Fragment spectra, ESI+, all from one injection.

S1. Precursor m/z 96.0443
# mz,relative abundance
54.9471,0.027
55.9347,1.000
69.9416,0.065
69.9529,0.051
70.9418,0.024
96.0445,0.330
Tentative composition C5H6NO+. Much of the strong signal is not assigned to this ion.

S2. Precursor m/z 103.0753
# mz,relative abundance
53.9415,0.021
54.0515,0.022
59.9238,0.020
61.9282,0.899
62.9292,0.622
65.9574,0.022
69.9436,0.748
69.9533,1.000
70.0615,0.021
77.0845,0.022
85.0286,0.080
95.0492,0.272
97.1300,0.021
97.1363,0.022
Tentative composition C5H11O2+. Much of the strong signal is not assigned to this ion.

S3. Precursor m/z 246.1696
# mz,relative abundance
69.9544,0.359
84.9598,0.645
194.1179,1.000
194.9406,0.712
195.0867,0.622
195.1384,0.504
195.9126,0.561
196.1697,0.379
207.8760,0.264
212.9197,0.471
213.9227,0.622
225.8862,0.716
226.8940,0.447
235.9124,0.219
Tentative composition C12H24NO4+. Much of the strong signal is not assigned to this ion.

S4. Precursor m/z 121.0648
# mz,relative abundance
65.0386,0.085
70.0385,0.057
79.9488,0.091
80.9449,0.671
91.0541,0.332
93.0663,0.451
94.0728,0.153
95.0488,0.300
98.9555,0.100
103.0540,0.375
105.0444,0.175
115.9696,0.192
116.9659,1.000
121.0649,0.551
Tentative composition C8H9O+. Much of the strong signal is not assigned to this ion.

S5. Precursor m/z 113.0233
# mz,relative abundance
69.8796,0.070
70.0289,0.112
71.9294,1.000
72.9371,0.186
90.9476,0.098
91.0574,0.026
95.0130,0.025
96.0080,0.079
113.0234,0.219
Tentative composition C5H5O3+. The call may need more than this one scan. Much of the strong signal is not assigned to this ion.

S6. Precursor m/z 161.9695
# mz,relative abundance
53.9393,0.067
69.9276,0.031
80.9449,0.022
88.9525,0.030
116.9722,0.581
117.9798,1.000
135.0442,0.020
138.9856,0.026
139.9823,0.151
Likely inorganic or metal-containing ion.

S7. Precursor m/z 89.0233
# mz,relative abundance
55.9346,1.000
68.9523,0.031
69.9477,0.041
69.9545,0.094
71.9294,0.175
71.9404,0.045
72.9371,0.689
C3H5O3+; most likely C3H4O3 as [M+H]+. No structure assigned. Much of the strong signal is not assigned to this ion.

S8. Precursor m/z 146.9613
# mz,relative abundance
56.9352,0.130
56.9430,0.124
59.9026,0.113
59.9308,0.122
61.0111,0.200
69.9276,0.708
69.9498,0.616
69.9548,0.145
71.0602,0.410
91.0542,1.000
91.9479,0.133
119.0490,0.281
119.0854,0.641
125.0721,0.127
No confident match or formula.

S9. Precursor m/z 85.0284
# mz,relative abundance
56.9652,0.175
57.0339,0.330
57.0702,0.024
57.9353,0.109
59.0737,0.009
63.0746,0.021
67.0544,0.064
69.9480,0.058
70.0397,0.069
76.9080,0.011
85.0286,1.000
The ion is C4H5O2+.

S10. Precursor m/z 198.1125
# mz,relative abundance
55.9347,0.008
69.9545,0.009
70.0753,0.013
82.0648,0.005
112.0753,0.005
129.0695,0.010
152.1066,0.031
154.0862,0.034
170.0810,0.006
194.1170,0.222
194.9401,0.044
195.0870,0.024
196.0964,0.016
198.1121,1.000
Tentative composition C10H16NO3+.

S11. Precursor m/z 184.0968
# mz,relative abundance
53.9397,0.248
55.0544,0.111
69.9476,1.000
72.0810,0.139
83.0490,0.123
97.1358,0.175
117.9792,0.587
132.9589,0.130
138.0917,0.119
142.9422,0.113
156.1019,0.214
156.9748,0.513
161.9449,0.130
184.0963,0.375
Tentative composition C9H14NO3+. Much of the strong signal is not assigned to this ion.

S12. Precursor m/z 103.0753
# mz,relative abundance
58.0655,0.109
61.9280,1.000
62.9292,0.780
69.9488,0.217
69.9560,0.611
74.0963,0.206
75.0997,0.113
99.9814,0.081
C5H11O2+; most likely C5H10O2 as [M+H]+. No structure assigned. Much of the strong signal is not assigned to this ion.

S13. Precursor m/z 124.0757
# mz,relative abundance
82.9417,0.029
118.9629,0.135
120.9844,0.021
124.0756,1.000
The ion is C7H10NO+.

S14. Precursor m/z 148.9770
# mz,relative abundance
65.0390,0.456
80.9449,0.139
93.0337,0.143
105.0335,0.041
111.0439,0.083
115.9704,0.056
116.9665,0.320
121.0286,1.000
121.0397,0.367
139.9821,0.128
No annotation.

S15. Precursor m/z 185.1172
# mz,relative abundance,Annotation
53.9392,0.267,
93.0695,0.148,C7H9+ loss of C3H8O3
97.1011,0.094,C7H13+ loss of C3H4O3
103.9392,0.118,
107.0850,1.000,C8H11+ loss of C2H6O3
116.9717,0.191,
117.9797,0.786,
121.1007,0.207,C9H13+ loss of CH2O2 + H2O
125.0954,0.339,C8H13O+ loss of C2H4O2
131.0853,0.103,C10H11+ loss of 3 H2O
161.9450,0.122,
167.1059,0.580,C10H15O2+ loss of H2O
179.9548,0.103,
185.1169,0.091,C10H17O3+ (precursor)
C10H17O3+; most likely C10H16O3 as [M+H]+. No structure assigned.
Chance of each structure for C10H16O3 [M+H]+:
- CC(=O)CCCCC1CCC(=O)O1 (in silico): 0.15
- none of these: 0.85

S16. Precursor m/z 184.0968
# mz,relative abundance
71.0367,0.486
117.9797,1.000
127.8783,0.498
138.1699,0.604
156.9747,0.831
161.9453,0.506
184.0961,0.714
Tentative composition C9H14NO3+. Much of the strong signal is not assigned to this ion.

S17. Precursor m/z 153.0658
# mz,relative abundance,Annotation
82.9331,0.049,
92.0494,0.311,C6H6N+ loss of CH3NO2
108.0445,0.063,C6H6NO+ loss of CH3NO
109.9589,0.023,
118.9541,0.028,
136.0390,0.885,C7H6NO2+ loss of NH3
147.9569,0.042,
153.0656,1.000,C7H9N2O2+ (precursor)
[M+H]+ of C7H8N2O2, probably N1-Methyl-4-pyridone-3-carboxamide, Cn1ccc(=O)c(C(N)=O)c1.
Chance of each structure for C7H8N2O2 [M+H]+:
- N1-Methyl-4-pyridone-3-carboxamide, Cn1ccc(=O)c(C(N)=O)c1: 0.76
- none of these: 0.24

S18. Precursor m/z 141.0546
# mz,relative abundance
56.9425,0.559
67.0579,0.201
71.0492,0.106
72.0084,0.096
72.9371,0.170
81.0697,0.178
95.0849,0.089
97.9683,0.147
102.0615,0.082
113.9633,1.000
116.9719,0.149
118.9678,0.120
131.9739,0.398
Tentative composition C7H9O3+. The call may need more than this one scan. Much of the strong signal is not assigned to this ion.

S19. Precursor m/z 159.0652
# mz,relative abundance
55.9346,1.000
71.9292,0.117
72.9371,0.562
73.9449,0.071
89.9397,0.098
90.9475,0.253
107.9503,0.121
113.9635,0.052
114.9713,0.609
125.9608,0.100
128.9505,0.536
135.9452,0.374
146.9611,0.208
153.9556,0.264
Likely inorganic or metal-containing ion.

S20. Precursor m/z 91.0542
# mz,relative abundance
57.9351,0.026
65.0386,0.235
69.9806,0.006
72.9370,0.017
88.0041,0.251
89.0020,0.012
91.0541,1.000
Tentative composition C7H7+.

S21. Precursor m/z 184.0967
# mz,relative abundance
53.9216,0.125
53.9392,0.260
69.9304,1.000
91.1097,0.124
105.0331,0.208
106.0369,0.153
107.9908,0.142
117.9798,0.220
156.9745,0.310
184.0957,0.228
Tentative composition C9H14NO3+. Much of the strong signal is not assigned to this ion.

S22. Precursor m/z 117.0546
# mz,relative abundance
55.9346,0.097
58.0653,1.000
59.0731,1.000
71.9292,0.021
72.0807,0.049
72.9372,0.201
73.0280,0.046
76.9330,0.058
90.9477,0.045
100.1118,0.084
Tentative composition C5H9O3+. Much of the strong signal is not assigned to this ion.

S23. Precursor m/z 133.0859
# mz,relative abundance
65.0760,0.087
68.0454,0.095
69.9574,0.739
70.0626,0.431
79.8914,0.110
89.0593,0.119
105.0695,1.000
C6H13O3+; most likely C6H12O3 as [M+H]+. No structure assigned. Much of the strong signal is not assigned to this ion.

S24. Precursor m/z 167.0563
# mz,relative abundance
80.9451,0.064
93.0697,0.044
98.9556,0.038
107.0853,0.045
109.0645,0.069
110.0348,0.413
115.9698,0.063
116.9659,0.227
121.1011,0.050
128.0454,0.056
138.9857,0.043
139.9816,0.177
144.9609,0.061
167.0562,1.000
[M+H]+ of C6H6N4O2; best candidate, uncertain: 1-Methylxanthine, Cn1c(=O)[nH]c2nc[nH]c2c1=O.

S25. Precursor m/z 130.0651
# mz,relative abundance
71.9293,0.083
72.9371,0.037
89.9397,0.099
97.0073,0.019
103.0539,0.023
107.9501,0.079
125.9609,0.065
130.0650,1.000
Tentative composition C9H8N+.

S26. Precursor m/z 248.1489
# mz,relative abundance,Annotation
170.1298,0.037,
194.1172,1.000,C11H16NO2+ loss of 3 H2O
195.0869,0.150,
Tentative composition C11H22NO5+.

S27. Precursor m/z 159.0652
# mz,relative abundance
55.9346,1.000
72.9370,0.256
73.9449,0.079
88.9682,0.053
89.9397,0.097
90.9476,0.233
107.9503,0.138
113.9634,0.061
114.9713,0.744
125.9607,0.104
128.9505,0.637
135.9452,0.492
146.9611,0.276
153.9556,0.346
Likely inorganic or metal-containing ion.

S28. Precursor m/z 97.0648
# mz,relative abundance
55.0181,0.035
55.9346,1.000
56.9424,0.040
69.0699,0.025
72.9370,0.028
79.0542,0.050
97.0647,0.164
C6H9O+; most likely C6H8O as [M+H]+. No structure assigned. Much of the strong signal is not assigned to this ion.

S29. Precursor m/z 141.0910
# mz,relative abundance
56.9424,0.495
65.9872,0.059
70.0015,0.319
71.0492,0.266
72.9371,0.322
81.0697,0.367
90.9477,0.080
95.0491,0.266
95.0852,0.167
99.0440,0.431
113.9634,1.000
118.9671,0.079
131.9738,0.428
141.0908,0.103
Tentative composition C8H13O2+. The call may need more than this one scan. Much of the strong signal is not assigned to this ion.
